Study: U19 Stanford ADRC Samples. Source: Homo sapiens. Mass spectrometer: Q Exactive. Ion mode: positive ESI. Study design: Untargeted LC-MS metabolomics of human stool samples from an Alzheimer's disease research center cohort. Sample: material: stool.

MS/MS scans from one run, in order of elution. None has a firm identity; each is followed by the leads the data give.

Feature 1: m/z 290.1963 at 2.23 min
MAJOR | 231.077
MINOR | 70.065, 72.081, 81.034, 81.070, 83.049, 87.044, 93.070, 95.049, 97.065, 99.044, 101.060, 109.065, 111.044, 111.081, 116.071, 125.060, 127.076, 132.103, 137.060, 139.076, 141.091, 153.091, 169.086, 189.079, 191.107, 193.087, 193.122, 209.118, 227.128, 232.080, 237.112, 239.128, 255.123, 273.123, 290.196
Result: Best ion formula, uncertain: C14H28NO5+. This scan alone may not settle the call. Much of the strong signal is not assigned to this ion.

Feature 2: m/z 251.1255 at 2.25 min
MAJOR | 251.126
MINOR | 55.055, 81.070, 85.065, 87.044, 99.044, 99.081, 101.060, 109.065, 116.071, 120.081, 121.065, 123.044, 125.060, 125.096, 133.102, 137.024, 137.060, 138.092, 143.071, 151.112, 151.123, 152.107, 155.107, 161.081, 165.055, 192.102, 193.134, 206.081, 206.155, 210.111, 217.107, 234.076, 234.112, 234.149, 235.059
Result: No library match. No confident formula. Low-mass fragments fit 155.107 C9H15O2+, 151.112 C10H15O+, 143.071 C7H11O3+, 125.096 C8H13O+, 125.060 C7H9O2+, 120.081 C8H10N+, 116.071 C5H10NO2+, 109.065 C7H9O+, 101.060 C5H9O2+, 99.081 C6H11O+, 99.044 C5H7O2+, 87.044 C4H7O2+, 85.065 C5H9O+, 81.070 C6H9+, 55.055 C4H7+. Often a marker: 120.081 (phenylalanine immonium); isomers are possible.

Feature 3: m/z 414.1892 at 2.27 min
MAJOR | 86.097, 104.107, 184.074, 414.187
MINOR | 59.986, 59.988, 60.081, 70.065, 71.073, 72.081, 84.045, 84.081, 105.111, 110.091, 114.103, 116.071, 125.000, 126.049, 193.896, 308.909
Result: A weak lead: LPC 8:1;O2, C16H32NO9P, [M+H]+.
Peak formulas, by exact mass: 60.081: C3H10N+; 70.065: C4H8N+; 84.081: C5H10N+; 86.097: C5H12N+; 104.107: C5H14NO+; 116.071: C5H10NO2+; 125.000: C2H6O4P+; 184.074: C5H15NO4P+; 414.187: precursor

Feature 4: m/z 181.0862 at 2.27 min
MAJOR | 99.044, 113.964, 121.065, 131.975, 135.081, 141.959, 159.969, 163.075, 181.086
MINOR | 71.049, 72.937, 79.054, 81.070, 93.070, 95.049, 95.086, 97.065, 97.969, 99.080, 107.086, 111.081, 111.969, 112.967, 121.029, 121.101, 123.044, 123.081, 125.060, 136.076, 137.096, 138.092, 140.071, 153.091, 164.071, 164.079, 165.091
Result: Composition C10H13O3+; not identified further. Much of the strong signal is not assigned to this ion.

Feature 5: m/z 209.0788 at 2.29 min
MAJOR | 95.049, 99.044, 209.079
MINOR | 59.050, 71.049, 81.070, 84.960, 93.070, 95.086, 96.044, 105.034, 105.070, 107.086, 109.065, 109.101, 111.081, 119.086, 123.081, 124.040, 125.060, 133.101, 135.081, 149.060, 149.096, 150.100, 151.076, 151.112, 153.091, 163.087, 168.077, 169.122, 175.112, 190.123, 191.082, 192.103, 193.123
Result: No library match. No confident formula. Low-mass fragments fit 123.081 C8H11O+, 109.065 C7H9O+, 107.086 C8H11+, 99.044 C5H7O2+, 95.086 C7H11+, 95.049 C6H7O+, 93.070 C7H9+, 71.049 C4H7O+, 59.050 C3H7O+.

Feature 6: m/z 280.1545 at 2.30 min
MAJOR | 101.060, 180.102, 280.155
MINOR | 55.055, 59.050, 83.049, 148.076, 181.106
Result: Best ion formula, uncertain: C15H22NO4+.
Peak formulas, by exact mass: 55.055: C4H7+; 59.050: C3H7O+; 83.049: C5H7O+ (loss of C10H15NO3); 101.060: C5H9O2+ (loss of C10H13NO2); 148.076: C9H10NO+ (loss of C6H12O3); 180.102: C10H14NO2+ (loss of C5H8O2); 280.155: precursor

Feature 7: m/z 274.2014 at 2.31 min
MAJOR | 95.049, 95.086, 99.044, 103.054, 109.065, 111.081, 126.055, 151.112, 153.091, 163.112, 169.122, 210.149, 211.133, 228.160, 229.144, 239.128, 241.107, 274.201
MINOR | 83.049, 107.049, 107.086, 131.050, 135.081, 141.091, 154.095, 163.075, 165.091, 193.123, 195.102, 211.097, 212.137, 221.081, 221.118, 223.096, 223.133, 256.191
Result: Best ion formula, uncertain: C14H28NO4+.
Peak formulas, by exact mass: 83.049: C5H7O+ (loss of C9H21NO3); 95.049: C6H7O+ (loss of C8H21NO3); 95.086: C7H11+ (loss of C7H17NO4); 99.044: C5H7O2+ (loss of C9H21NO2); 103.054: C8H7+ (loss of C6H21NO4); 107.049: C7H7O+ (loss of C7H21NO3); 107.086: C8H11+ (loss of C6H17NO4); 109.065: C7H9O+ (loss of C7H19NO3); 111.081: C7H11O+ (loss of C7H17NO3); 131.050: C9H7O+ (loss of C5H21NO3); 135.081: C9H11O+ (loss of C5H17NO3); 141.091: C8H13O2+ (loss of C6H15NO2); 163.112: C11H15O+ (loss of C3H13NO3); 169.122: C10H17O2+ (loss of C4H11NO2); 193.123: C12H17O2+ (loss of C2H11NO2); 210.149: C12H20NO2+ (loss of C2H8O2); 211.133: C12H19O3+ (loss of C2H9NO); 228.160: C12H22NO3+ (loss of C2H6O); 229.144: C12H21O4+ (loss of C2H7N); 256.191: C14H26NO3+ (loss of H2O); 274.201: precursor

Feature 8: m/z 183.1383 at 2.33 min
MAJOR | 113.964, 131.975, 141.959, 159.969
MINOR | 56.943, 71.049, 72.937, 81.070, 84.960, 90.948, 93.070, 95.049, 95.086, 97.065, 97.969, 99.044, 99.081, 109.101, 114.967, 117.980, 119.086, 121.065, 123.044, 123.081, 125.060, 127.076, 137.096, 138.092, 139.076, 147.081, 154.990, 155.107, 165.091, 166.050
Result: Composition C11H19O2+; not identified further. This ion alone may not settle the call. Much of the strong signal is not assigned to this ion.
